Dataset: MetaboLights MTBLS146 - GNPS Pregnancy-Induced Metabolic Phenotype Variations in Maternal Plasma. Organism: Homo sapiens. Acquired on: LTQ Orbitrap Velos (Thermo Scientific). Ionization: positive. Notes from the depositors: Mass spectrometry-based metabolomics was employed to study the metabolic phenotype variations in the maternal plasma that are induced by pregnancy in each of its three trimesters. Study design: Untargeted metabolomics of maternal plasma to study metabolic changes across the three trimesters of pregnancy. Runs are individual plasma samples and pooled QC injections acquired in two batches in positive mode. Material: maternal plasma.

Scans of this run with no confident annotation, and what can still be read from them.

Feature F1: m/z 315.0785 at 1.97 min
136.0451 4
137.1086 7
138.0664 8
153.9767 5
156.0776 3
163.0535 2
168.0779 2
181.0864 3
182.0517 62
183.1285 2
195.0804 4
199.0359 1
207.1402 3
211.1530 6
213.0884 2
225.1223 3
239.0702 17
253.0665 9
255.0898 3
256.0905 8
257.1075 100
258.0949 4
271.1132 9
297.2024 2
The ion is C10H16N2NaO8+. This scan alone may not settle the call. Some main peaks are unassigned, so the spectrum may be mixed.

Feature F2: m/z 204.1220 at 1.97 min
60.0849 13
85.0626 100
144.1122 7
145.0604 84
The ion is C9H18NO4+. This scan alone may not settle the call. Some main peaks are unassigned, so the spectrum may be mixed.

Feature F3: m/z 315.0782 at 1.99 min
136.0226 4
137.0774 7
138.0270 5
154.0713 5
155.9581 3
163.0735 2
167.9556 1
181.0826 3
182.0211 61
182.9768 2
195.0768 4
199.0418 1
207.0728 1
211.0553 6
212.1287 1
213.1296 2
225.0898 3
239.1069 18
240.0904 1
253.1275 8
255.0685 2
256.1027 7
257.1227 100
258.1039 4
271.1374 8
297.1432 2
Ion formula probably C10H16N2NaO8+. This scan alone may not settle the call. Some main peaks are unassigned, so the spectrum may be mixed.
